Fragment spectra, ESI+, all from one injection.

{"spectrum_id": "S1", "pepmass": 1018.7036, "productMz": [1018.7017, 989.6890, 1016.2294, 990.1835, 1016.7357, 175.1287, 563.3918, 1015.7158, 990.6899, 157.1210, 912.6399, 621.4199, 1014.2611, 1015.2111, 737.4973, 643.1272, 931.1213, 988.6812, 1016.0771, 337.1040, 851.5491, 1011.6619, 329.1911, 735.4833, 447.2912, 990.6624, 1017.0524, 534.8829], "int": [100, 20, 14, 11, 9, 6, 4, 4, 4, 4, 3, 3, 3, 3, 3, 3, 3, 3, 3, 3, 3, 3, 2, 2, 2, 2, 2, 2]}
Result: By mass alone: 157.1210 C9H17O2+. No formula scored well. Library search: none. Retention 608 s.

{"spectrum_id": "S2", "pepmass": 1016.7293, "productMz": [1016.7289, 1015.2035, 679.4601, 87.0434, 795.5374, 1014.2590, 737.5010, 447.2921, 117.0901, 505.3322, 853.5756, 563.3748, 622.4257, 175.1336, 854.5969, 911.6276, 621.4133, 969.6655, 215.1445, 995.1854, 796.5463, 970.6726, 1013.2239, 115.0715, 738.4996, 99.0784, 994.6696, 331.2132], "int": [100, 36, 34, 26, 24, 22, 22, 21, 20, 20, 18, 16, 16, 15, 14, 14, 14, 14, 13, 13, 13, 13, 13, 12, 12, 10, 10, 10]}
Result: By mass alone: 117.0901 C6H13O2+, 87.0434 C4H7O2+. No formula scored well. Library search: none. Retention 613 s.

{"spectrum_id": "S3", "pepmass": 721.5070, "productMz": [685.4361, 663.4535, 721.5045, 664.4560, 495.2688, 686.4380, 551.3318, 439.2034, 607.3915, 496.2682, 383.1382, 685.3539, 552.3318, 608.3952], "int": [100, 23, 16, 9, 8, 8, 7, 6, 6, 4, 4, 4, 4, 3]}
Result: Tentative composition C44H70N2O4P+. Another ion of the same compound would help confirm this. Some main peaks are unassigned, so the spectrum may be mixed. Retention 616 s.

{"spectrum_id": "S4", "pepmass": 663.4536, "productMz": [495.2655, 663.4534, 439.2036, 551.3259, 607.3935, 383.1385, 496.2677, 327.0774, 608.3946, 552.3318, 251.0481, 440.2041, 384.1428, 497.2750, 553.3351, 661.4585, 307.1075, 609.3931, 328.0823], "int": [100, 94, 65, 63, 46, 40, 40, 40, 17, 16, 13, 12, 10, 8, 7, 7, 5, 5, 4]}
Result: The ion is C42H64O4P+. Retention 617 s.

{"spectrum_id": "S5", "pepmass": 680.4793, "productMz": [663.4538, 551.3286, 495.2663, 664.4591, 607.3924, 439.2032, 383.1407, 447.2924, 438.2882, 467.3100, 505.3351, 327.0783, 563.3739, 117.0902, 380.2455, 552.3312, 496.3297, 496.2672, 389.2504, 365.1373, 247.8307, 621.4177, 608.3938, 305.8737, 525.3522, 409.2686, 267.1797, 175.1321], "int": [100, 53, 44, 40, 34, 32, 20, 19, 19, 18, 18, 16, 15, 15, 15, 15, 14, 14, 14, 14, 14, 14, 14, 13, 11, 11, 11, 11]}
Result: Tentative composition C42H67NO4P+. This scan alone may not settle the call. Retention 618 s.

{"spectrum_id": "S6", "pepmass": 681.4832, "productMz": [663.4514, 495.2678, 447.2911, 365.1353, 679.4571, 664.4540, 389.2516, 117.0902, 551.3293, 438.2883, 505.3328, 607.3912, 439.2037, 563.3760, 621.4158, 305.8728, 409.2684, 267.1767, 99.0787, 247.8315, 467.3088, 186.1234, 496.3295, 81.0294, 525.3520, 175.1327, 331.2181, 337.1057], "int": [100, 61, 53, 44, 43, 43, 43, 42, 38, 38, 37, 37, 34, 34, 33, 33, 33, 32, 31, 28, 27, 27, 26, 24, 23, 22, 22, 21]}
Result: Tentative composition C42H67NO4P+. The selected precursor is its M+1 isotope peak. Retention 619 s.

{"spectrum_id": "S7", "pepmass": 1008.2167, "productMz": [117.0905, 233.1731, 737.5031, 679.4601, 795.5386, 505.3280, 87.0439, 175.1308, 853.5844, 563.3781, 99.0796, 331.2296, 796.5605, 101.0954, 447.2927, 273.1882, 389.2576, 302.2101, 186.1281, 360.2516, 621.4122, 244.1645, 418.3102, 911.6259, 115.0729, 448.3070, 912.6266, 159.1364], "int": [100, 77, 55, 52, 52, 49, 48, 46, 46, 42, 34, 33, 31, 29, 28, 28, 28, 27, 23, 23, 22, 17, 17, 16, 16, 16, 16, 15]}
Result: By mass alone: 117.0905 C6H13O2+, 101.0954 C6H13O+, 99.0796 C6H11O+, 87.0439 C4H7O2+. No formula scored well. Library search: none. Retention 619 s.

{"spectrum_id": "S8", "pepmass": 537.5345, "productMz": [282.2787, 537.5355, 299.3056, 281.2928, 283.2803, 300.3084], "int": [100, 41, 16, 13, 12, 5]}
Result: The ion is C34H69N2O2+. Retention 626 s.

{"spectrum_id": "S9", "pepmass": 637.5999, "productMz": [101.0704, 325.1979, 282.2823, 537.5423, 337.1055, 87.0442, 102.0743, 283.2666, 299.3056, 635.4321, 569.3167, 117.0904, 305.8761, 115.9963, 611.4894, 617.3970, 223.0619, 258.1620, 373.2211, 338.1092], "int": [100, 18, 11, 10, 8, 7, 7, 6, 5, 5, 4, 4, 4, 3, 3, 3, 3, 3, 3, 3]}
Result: Likely inorganic or metal-containing ion. This scan alone may not settle the call. Retention 629 s.

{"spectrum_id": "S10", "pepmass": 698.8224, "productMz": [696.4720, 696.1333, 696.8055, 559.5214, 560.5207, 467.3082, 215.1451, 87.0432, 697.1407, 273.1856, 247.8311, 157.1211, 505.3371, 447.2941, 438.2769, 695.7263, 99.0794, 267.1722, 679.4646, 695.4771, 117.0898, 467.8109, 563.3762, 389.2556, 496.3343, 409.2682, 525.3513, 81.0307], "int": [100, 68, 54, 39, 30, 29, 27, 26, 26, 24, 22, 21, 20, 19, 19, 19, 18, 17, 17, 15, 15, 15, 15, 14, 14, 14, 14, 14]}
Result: By mass alone: 157.1211 C9H17O2+, 87.0432 C4H7O2+. No formula scored well. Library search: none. Retention 629 s.

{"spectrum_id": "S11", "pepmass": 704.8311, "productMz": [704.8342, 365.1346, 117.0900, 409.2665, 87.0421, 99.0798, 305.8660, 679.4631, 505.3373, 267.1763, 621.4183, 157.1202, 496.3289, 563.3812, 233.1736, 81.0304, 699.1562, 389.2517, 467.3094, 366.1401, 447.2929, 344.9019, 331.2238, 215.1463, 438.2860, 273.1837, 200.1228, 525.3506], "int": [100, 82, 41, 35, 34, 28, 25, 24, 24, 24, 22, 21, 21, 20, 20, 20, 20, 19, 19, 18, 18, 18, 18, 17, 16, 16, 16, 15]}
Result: By mass alone: 117.0900 C6H13O2+, 99.0798 C6H11O+. No formula scored well. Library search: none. Retention 630 s.

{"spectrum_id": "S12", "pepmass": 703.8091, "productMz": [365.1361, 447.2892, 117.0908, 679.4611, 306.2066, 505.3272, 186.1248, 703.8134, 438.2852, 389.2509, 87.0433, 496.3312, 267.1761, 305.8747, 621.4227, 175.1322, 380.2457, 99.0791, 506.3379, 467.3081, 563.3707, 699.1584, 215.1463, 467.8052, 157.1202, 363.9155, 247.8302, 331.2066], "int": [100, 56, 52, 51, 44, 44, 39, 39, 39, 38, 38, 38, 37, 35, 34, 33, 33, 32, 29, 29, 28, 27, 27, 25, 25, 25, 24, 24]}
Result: By mass alone: 117.0908 C6H13O2+, 87.0433 C4H7O2+. No formula scored well. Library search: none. Retention 630 s.

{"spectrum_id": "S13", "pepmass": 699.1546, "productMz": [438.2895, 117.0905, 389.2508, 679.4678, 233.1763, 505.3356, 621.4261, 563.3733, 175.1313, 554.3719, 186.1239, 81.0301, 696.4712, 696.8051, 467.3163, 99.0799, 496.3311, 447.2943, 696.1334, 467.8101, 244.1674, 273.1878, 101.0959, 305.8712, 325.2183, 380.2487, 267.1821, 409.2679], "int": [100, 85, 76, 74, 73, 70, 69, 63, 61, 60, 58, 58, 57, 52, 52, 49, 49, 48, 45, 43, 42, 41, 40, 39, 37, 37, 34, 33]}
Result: By mass alone: 117.0905 C6H13O2+, 101.0959 C6H13O+, 99.0799 C6H11O+. No formula scored well. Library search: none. Retention 632 s.

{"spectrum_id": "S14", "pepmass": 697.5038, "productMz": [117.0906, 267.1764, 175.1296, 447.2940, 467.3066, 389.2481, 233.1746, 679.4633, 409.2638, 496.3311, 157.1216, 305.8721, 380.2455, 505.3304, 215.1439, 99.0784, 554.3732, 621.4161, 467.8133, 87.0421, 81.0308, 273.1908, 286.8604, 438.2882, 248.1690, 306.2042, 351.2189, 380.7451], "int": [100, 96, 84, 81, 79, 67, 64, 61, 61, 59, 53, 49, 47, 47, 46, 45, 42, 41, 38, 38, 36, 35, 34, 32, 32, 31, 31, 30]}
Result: By mass alone: 157.1216 C9H17O2+, 117.0906 C6H13O2+. No formula scored well. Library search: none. Retention 635 s.

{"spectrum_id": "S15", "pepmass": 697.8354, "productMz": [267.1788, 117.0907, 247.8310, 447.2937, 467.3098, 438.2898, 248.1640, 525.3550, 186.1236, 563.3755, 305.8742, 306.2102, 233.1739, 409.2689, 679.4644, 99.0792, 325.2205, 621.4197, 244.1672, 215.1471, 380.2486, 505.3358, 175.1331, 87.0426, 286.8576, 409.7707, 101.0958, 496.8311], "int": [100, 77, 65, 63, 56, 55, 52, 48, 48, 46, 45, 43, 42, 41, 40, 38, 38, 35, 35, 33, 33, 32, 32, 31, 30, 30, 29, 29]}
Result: By mass alone: 117.0907 C6H13O2+, 101.0958 C6H13O+. No formula scored well. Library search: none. Retention 637 s.

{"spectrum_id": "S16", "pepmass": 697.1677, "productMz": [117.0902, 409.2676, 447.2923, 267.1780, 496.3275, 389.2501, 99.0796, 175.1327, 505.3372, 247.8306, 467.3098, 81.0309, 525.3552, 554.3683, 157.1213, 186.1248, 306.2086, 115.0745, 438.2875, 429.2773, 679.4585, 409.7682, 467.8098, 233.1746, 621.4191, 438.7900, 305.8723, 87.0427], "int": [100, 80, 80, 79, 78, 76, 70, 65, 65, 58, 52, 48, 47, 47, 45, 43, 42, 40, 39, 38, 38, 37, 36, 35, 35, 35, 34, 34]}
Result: By mass alone: 157.1213 C9H17O2+, 117.0902 C6H13O2+, 115.0745 C6H11O2+, 99.0796 C6H11O+. No formula scored well. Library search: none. Retention 638 s.

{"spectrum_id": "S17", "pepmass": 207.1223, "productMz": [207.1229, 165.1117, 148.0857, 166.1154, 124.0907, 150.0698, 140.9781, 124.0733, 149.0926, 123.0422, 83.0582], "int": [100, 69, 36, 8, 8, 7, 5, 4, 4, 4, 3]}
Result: Precursor loses C2H2O to 165.1117. By mass alone: 148.0857 C8H10N3+. No formula scored well. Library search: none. Retention 645 s.

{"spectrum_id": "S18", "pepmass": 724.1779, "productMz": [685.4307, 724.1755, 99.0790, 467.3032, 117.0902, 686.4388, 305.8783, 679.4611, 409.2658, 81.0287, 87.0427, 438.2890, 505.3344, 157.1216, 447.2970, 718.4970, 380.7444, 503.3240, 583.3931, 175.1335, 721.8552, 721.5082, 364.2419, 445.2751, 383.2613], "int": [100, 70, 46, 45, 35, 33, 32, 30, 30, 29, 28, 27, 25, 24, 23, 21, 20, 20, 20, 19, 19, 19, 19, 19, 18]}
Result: By mass alone: 157.1216 C9H17O2+, 117.0902 C6H13O2+. No formula scored well. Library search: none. Retention 648 s.

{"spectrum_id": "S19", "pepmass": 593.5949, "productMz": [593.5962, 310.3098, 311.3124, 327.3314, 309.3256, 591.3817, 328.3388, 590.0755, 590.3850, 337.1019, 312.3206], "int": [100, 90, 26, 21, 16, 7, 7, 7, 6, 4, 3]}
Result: The ion is C38H77N2O2+. This scan alone may not settle the call. Retention 653 s.

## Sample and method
Sample origin: Homo sapiens
Instrument: maXis
Preparation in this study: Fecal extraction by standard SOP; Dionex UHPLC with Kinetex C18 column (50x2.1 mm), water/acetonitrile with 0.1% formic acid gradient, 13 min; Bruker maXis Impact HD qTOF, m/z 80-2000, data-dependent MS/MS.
Sample metadata: material: feces
Study: Danone fermentation study
Accession: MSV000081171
